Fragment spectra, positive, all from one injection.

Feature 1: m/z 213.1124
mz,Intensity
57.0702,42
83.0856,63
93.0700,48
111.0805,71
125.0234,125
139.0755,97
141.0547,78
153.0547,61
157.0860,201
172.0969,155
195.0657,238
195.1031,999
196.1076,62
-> Likely formula C11H16O4 ([M+H]+, ion C11H17O4+). Eluted at 171 s.

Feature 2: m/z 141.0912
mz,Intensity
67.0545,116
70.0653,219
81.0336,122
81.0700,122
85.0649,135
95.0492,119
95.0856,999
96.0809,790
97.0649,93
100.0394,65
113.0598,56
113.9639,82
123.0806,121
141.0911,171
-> Mass differences fit H2O to 123.0806, CH2O2 to 95.0856, C2H6O to 95.0492, C2H4O2 to 81.0700. By mass alone: 96.0809 C6H10N+, 95.0856 C7H11+, 85.0649 C5H9O+, 81.0336 C5H5O+, 70.0653 C4H8N+. Possible markers: 70.0653 (proline immonium). Formula: undetermined. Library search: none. Eluted at 167 s.

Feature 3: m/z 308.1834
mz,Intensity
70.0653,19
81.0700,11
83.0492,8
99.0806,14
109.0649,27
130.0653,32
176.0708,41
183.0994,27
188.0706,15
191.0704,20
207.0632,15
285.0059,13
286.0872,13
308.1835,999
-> Likely formula C15H27NO4 ([M+Na]+, ion C15H27NNaO4+). Another ion of the same compound would help confirm this. Eluted at 170 s.

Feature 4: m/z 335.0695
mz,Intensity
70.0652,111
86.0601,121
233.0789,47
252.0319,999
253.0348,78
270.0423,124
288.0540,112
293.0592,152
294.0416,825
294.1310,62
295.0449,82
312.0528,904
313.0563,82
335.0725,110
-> Likely iron adduct ion: FeC14H19N2O4+. Eluted at 166 s.

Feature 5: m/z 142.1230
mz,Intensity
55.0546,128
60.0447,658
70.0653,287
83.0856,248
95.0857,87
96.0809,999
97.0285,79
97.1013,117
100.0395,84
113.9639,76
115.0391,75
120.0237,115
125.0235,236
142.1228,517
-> Mass differences fit CH3NO to 97.1013, C2H6O to 96.0809. Assigned ions: 96.0809 C6H10N+, 60.0447 C2H6NO+. Best ion formula, uncertain: C8H16NO+. Eluted at 173 s.

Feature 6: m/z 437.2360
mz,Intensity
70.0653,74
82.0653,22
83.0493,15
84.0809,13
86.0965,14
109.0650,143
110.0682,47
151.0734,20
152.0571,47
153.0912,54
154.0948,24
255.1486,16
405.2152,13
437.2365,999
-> By mass alone: 153.0912 C9H13O2+, 109.0650 C7H9O+, 83.0493 C5H7O+, 82.0653 C5H8N+, 70.0653 C4H8N+. Possible markers: 70.0653 (proline immonium). Formula: undetermined. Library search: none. Eluted at 173 s.

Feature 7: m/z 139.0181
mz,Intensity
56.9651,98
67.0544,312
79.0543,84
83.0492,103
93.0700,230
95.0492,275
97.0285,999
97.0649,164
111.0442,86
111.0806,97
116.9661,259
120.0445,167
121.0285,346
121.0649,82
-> Formula: undetermined. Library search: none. Eluted at 172 s.

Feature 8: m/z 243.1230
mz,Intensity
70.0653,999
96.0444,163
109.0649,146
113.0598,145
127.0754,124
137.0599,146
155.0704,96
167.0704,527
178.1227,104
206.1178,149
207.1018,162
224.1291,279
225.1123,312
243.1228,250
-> Mass differences fit H2O to 225.1123, 2 H2O to 207.1018. By mass alone: 167.0704 C9H11O3+, 137.0599 C8H9O2+, 109.0649 C7H9O+, 96.0444 C5H6NO+, 70.0653 C4H8N+. Possible markers: 70.0653 (proline immonium). Formula: undetermined. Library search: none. Eluted at 168 s.

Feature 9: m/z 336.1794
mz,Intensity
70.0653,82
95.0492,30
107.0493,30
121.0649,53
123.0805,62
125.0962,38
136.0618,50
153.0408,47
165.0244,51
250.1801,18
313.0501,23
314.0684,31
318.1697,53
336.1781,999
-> Mass differences fit H2O to 318.1697, C3H2O3 to 250.1801. By mass alone: 136.0618 C5H6N5+, 125.0962 C8H13O+, 123.0805 C8H11O+, 121.0649 C8H9O+, 70.0653 C4H8N+. Possible markers: 136.0618 (protonated adenine), 70.0653 (proline immonium). Formula: undetermined. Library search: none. Eluted at 172 s.

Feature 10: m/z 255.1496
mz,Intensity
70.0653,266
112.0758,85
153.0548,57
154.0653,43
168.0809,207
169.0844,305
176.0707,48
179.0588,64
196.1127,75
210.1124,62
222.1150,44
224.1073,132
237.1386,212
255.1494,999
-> Mass differences fit H2O to 237.1386, CH5N to 224.1073. Peaks explained: 237.1386 C16H17N2+, 70.0653 C4H8N+. Likely formula C16H18N2O ([M+H]+, ion C16H19N2O+). Eluted at 171 s.

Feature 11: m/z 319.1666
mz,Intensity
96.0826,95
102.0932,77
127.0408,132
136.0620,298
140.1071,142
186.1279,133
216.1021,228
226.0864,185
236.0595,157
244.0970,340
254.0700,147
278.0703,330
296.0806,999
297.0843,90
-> By mass alone: 140.1071 C8H14NO+, 136.0620 C5H6N5+. Possible markers: 136.0620 (protonated adenine). Formula: undetermined. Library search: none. Eluted at 167 s.

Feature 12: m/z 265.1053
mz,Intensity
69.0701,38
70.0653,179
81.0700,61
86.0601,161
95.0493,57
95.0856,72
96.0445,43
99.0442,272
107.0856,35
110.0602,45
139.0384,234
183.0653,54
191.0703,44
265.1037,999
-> By mass alone: 99.0442 C5H7O2+, 95.0856 C7H11+, 86.0601 C4H8NO+, 81.0700 C6H9+, 70.0653 C4H8N+. Possible markers: 70.0653 (proline immonium). Formula: undetermined. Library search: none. Eluted at 169 s.

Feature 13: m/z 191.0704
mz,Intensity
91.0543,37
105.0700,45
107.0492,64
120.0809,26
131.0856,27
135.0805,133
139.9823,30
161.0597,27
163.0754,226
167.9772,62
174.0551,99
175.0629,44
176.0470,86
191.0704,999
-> Mass differences fit CO to 163.0754, CH2O to 161.0597, C3H2O3 to 105.0700. By mass alone: 135.0805 C9H11O+, 131.0856 C10H11+, 107.0492 C7H7O+, 105.0700 C8H9+, 91.0543 C7H7+. Possible markers: 91.0543 (benzyl or tropylium). Formula: undetermined. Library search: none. Eluted at 168 s.

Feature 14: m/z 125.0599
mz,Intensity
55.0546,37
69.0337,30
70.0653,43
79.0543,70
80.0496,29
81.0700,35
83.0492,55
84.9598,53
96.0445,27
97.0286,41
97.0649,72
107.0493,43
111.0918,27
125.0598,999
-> Mass differences fit H2O to 107.0493, CO to 97.0649, C2H2O to 83.0492, CH2O2 to 79.0543. By mass alone: 107.0493 C7H7O+, 97.0649 C6H9O+, 97.0286 C5H5O2+, 83.0492 C5H7O+, 79.0543 C6H7+. Formula: undetermined. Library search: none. Eluted at 172 s.

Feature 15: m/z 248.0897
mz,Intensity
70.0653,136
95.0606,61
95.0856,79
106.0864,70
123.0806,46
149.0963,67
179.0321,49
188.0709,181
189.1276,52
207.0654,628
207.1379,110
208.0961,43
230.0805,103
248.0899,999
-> Likely formula C11H15NO4 ([M+Na]+, ion C11H15NNaO4+). This scan alone may not settle the call. Eluted at 170 s.

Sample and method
Species named by the depositors: Alternaria
MS platform: Q Exactive
Run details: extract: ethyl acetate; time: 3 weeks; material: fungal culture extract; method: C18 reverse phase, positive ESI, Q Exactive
Title: Chemical and Genetic Fungal Diversity
Tags: LCMS, ALTERNARIA
